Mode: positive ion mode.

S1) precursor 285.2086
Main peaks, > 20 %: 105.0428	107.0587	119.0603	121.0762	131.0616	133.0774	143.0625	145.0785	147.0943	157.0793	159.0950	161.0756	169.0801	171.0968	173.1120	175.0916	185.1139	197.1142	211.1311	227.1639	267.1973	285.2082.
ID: Mass differences fit H2O to 267.1973. Low-mass fragments fit 121.0762 C7H9N2+, 119.0603 C7H7N2+. tR 332 s.

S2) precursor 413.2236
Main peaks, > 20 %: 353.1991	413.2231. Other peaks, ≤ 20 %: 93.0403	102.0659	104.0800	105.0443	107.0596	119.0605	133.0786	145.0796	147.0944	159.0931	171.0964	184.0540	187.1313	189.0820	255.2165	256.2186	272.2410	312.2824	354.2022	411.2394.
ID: Low-mass fragments fit 119.0605 C7H7N2+, 105.0443 C6H5N2+, 102.0659 C3H8N3O+. tR 332 s.

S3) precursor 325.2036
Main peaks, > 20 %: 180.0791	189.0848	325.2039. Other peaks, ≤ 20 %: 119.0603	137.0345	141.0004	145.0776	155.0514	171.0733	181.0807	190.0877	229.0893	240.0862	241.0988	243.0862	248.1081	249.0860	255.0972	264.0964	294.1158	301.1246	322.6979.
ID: Low-mass fragments fit 119.0603 C7H7N2+. tR 334 s.

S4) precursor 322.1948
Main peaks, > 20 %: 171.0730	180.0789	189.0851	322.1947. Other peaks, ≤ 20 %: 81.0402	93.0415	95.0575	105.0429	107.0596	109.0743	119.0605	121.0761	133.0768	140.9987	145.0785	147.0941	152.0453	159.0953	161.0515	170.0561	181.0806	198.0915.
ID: Low-mass fragments fit 121.0761 C7H9N2+, 119.0605 C7H7N2+. tR 335 s.

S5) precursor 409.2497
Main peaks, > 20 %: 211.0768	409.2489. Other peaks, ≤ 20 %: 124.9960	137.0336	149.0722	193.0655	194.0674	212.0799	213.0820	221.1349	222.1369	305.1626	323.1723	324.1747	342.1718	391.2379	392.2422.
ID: Ion formula probably C25H33N2O3+. tR 340 s.

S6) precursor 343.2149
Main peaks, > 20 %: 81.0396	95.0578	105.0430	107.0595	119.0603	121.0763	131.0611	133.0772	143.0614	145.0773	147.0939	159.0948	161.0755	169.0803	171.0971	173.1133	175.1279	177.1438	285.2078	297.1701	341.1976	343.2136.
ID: Low-mass fragments fit 121.0763 C7H9N2+, 119.0603 C7H7N2+. tR 342 s.

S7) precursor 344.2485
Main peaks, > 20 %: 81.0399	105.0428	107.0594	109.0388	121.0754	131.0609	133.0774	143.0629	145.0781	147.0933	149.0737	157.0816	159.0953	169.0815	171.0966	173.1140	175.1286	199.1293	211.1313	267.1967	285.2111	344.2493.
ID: Low-mass fragments fit 131.0609 C8H7N2+, 121.0754 C7H9N2+. tR 345 s.

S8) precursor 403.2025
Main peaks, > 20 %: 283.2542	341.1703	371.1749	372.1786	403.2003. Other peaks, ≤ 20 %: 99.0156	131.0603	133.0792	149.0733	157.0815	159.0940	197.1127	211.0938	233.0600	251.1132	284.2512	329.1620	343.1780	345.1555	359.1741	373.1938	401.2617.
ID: Ion formula probably C25H27N2O3+. tR 348 s.

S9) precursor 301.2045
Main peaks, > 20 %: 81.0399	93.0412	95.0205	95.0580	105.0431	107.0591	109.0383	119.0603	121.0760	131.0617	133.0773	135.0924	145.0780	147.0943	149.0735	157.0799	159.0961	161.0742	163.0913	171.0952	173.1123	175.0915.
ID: Unassigned. tR 352 s.

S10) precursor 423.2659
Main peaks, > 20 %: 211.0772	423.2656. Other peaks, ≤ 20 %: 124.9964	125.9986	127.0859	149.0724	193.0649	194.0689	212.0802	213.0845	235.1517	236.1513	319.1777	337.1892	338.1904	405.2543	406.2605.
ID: Ion formula probably C26H35N2O3+. This scan alone may not settle the call. tR 353 s.

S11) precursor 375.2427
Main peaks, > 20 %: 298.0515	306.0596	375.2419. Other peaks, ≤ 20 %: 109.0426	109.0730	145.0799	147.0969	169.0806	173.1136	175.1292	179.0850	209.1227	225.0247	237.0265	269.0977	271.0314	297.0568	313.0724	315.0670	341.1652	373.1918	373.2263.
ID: No annotation. tR 354 s.

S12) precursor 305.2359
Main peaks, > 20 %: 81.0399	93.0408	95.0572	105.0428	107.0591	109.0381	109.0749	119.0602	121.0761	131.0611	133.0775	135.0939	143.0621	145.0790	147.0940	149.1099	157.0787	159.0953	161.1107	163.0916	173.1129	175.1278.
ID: Unknown. tR 358 s.

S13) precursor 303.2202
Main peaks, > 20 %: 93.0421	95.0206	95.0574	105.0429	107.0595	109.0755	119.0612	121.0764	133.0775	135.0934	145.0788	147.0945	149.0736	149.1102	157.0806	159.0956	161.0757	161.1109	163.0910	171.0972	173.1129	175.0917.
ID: Low-mass fragments fit 121.0764 C7H9N2+. tR 364 s.

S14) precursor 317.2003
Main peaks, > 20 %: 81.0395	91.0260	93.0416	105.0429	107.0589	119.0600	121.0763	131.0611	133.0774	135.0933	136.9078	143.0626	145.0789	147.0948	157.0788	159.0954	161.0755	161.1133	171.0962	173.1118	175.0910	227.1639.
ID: Low-mass fragments fit 121.0763 C7H9N2+, 119.0600 C7H7N2+. tR 364 s.

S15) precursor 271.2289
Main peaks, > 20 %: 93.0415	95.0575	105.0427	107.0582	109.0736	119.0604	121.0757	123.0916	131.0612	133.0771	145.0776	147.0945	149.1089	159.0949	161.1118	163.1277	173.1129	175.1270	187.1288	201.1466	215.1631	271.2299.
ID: No annotation. tR 365 s.

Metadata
Sample origin: Sarcophyton trocheliophorum
Acquired on: maXis
Study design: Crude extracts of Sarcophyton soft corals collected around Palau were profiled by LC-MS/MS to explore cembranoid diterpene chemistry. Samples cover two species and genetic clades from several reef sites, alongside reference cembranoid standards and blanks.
This injection: setting: Turtle Cove; extract: dichloromethane-methanol (1:1); method: C18 reverse phase, ESI positive, maXis; material: soft coral crude extract; latitude and longitude as deposited: 7.08 N, 134.26 E
Project: Sarcophyton coral samples from Palau
Keywords: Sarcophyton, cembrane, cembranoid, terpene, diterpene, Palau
